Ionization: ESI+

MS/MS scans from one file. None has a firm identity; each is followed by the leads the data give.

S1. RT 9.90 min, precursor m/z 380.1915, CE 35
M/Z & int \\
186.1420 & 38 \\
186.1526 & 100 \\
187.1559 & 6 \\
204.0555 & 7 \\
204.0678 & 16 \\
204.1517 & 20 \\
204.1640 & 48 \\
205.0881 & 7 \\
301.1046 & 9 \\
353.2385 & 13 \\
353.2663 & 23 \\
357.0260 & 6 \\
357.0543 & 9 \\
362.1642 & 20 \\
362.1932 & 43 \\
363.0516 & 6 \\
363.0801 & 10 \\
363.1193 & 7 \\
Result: Ion formula probably C16H30NO9+. Some main peaks are unassigned, so the spectrum may be mixed.

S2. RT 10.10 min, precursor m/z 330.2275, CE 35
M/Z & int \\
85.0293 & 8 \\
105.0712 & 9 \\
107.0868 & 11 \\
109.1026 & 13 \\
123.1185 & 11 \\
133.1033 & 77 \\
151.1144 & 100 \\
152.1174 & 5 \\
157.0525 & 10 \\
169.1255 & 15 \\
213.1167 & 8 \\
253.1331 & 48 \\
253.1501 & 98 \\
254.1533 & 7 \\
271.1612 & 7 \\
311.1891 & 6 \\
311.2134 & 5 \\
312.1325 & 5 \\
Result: Ion formula C17H32NO5+; adduct and structure open. Some main peaks are unassigned, so the spectrum may be mixed.

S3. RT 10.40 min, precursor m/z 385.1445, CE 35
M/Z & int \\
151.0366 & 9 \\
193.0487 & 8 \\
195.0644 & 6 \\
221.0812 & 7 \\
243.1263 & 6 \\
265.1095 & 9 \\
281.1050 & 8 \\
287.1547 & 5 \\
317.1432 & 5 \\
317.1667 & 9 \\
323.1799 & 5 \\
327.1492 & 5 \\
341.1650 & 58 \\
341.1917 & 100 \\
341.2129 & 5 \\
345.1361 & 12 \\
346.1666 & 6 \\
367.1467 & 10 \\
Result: Ion formula probably C16H26NaO9+. A better scan would help confirm this. Some main peaks are unassigned, so the spectrum may be mixed.

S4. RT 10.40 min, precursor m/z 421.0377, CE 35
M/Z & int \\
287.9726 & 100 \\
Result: Reads as inorganic or metal-containing ion. Estimated probability 0.80.

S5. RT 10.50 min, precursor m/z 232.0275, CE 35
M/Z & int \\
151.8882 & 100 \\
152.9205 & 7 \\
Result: Ion formula probably C8H10NO5S+. A better scan would help confirm this. Some main peaks are unassigned, so the spectrum may be mixed.

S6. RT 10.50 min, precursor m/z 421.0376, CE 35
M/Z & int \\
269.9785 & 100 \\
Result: Reads as inorganic or metal-containing ion. A better scan would help confirm this. Estimated probability 0.78.

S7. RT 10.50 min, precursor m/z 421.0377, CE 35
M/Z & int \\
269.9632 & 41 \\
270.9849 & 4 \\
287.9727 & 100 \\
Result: Reads as inorganic or metal-containing ion. Estimated probability 0.80.

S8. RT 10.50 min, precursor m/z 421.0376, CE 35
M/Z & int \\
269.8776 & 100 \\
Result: Reads as inorganic or metal-containing ion. Estimated probability 0.65.
